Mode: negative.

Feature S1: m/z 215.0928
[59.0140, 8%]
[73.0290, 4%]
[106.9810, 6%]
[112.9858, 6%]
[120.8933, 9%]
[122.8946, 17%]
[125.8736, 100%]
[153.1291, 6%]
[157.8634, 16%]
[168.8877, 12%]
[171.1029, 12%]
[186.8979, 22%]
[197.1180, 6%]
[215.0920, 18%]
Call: Ion formula C10H15O5-; adduct and structure open. This scan alone may not settle the call. The spectrum may be mixed. tR 1.0 min. CE 28.

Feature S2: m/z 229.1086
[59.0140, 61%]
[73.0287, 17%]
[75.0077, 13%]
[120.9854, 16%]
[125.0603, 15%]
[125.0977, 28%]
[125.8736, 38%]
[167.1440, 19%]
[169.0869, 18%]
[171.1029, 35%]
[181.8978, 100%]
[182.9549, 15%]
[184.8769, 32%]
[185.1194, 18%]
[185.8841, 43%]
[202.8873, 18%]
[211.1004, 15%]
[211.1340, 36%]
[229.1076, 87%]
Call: Ion formula probably C11H17O5-. This ion alone may not settle the call. The spectrum may be mixed. tR 1.0 min. CE 28.

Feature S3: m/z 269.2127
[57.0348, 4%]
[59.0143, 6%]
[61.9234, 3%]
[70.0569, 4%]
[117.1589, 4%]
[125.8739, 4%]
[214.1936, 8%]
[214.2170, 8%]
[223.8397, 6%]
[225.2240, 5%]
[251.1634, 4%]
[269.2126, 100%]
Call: Ion formula probably C16H29O3-. The spectrum may be mixed. tR 1.1 min. CE 28.

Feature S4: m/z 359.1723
[57.0349, 52%] C3H5O-
[59.0140, 72%] C2H3O2-
[61.9883, 38%]
[87.0088, 90%] C3H3O3-
[97.0664, 65%] C6H9O-
[104.9845, 39%]
[112.9859, 96%]
[187.1136, 32%] C13H15O- (loss of C4H12O7)
[202.9588, 33%]
[300.9577, 53%]
[313.1671, 52%] C16H25O6- (loss of CH2O2)
[359.1711, 100%] C17H27O8- precursor
Call: Ion formula probably C17H27O8-. The spectrum may be mixed. tR 1.1 min. CE 28.

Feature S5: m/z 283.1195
[57.0348, 59%] C3H5O-
[59.0143, 41%] C2H3O2-
[72.9979, 22%]
[81.0346, 31%] C5H5O-
[83.0500, 100%] C5H7O-
[97.0659, 20%] C6H9O- (loss of C8H10O5)
[99.0448, 43%] C5H7O2- (loss of C9H12O4)
[113.0619, 28%] C6H9O2- (loss of C8H10O4)
[160.9634, 25%]
[178.9955, 25%]
[239.1650, 44%]
[239.2026, 80%]
[265.1817, 60%]
[283.1189, 86%] C14H19O6- precursor
Call: Ion formula probably C14H19O6-. This spectrum alone may not be enough to confirm it. The spectrum may be mixed. tR 1.1 min. CE 28.

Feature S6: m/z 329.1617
[57.0348, 14%] C3H5O-
[59.0141, 28%] C2H3O2-
[76.0995, 7%]
[87.0089, 37%] C3H3O3-
[112.9854, 14%]
[117.0218, 8%]
[125.0615, 10%] C7H9O2-
[136.9092, 8%]
[138.9068, 18%]
[143.0713, 19%] C7H11O3- (loss of C9H14O4)
[182.8973, 19%]
[245.2459, 8%]
[250.9830, 8%]
[304.7845, 8%]
[329.1616, 100%] C16H25O7- precursor
Call: Ion formula probably C16H25O7-. This ion alone may not settle the call. The spectrum may be mixed. tR 1.1 min. CE 28.

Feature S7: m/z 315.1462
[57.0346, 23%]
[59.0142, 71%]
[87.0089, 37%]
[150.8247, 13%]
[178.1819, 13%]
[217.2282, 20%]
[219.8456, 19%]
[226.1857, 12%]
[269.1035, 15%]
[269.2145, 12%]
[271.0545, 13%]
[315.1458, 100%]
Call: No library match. Tentative formulas, best first: C15H23O7- 0.46; C16H19N4O3- 0.11. Fragments with one fitting formula: 87.0089 C3H3O3-, 59.0142 C2H3O2-, 57.0346 C3H5O-. The spectrum may be mixed. tR 1.1 min. CE 28.

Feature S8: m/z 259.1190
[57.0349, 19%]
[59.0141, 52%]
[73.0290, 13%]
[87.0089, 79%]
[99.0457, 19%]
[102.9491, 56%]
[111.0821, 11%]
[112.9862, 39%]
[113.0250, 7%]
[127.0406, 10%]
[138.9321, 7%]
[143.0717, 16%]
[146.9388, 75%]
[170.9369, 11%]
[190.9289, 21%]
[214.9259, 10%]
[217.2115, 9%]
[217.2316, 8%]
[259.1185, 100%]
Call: Ion formula probably C12H19O6-. This spectrum alone may not be enough to confirm it. The spectrum may be mixed. tR 1.1 min. CE 28.

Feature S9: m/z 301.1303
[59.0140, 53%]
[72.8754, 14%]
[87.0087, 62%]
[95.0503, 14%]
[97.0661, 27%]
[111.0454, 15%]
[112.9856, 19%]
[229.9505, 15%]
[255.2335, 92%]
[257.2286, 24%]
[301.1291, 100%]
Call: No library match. Formula: undetermined. Fragments with one fitting formula: 111.0454 C6H7O2-, 97.0661 C6H9O-, 95.0503 C6H7O-, 87.0087 C3H3O3-, 59.0140 C2H3O2-. The spectrum may be mixed. tR 1.1 min. CE 28.

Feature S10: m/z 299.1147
[57.0348, 32%] C3H5O-
[59.0142, 100%] C2H3O2-
[71.0126, 24%]
[73.0291, 32%] C3H5O2-
[83.0498, 27%] C5H7O-
[87.0089, 87%] C3H3O3-
[111.0817, 26%] C7H11O- (loss of C7H8O6)
[112.9861, 35%]
[113.0616, 33%] C6H9O2- (loss of C8H10O5)
[127.9547, 25%]
[217.2243, 32%]
[237.1877, 37%]
[281.1778, 28%]
[281.2107, 55%]
[299.1126, 94%] C14H19O7- precursor
Call: Ion formula probably C14H19O7-. This ion alone may not settle the call. The spectrum may be mixed. tR 1.1 min. CE 28.

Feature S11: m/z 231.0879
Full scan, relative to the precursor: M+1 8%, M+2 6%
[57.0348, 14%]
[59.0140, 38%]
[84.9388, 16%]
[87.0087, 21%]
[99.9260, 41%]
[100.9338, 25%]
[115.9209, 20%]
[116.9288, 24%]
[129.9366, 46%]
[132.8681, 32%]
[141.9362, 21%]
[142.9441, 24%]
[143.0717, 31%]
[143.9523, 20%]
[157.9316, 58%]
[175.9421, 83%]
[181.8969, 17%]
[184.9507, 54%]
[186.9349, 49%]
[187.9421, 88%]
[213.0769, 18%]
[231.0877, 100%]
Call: Ion formula probably C10H15O6-. This scan alone may not settle the call. Much of the strong signal is not assigned to this ion. tR 1.2 min. CE 28.

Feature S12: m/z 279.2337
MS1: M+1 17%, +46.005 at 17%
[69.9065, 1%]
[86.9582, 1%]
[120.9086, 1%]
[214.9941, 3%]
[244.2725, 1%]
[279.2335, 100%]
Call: Ion formula probably C18H31O2-. tR 1.2 min. CE 28.

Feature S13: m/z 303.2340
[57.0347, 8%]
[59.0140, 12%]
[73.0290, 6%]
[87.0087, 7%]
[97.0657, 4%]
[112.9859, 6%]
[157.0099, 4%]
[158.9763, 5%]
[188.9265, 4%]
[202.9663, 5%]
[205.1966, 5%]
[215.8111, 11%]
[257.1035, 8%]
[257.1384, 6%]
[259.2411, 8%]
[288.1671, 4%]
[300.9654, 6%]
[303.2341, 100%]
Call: Ion formula probably C20H31O2-. This scan alone may not settle the call. The spectrum may be mixed. tR 1.2 min. CE 28.

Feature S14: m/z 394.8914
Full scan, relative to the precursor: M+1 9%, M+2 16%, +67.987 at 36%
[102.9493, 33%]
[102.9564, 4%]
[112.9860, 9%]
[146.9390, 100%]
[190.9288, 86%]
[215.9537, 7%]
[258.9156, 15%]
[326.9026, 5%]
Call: Likely inorganic or metal-containing ion. tR 1.3 min. CE 28.

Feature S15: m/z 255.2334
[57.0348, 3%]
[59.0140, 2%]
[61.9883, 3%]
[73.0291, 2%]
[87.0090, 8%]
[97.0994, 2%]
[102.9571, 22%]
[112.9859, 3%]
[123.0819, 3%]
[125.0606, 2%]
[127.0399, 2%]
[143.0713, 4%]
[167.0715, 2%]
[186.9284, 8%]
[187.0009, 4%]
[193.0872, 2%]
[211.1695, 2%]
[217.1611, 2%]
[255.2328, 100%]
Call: Ion formula C16H31O2-; adduct and structure open. This scan alone may not settle the call. The spectrum may be mixed. tR 1.3 min. CE 28.

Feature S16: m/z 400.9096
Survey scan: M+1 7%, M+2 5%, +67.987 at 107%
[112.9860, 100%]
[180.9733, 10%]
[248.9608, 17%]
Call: Probably not a sample metabolite as such: salt cluster ion, C6O6F9NaK-. tR 1.3 min. CE 28.

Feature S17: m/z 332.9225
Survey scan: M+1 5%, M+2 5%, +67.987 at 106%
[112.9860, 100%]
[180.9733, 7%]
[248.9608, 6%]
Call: Probably not a sample metabolite as such: salt cluster ion, C5HO6F6NaK-. tR 1.3 min. CE 28.

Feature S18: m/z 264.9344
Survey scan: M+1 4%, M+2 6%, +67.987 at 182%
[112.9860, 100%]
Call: Probably not a sample metabolite as such: salt cluster ion, C4H4O8Na2K-. This scan alone may not settle the call. tR 1.3 min. CE 28.

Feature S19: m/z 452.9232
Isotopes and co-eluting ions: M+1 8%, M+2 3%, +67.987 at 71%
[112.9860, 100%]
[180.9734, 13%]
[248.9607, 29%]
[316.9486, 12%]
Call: Likely inorganic or metal-containing ion. tR 1.3 min. CE 28.

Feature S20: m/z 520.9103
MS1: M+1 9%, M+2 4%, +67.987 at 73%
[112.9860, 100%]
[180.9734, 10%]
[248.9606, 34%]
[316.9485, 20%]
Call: Likely inorganic or metal-containing ion. tR 1.3 min. CE 28.

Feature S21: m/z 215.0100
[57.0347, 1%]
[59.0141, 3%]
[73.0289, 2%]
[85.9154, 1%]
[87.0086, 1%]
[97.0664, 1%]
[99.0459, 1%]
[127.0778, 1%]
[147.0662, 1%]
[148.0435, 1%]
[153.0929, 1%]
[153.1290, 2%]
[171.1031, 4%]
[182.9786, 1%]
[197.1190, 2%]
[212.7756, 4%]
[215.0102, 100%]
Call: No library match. Formula: undetermined. Fragments with one fitting formula: 87.0086 C3H3O3-, 59.0141 C2H3O2-, 57.0347 C3H5O-. The spectrum may be mixed. tR 1.3 min. CE 28.

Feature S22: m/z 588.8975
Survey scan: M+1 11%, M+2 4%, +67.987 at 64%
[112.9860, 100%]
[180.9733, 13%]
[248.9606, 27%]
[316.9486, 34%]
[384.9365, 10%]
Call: Likely inorganic or metal-containing ion. tR 1.3 min. CE 28.

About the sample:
Organism: Mus musculus
MS platform: Thermo Q Exactive HF hybrid Orbitrap
Preparation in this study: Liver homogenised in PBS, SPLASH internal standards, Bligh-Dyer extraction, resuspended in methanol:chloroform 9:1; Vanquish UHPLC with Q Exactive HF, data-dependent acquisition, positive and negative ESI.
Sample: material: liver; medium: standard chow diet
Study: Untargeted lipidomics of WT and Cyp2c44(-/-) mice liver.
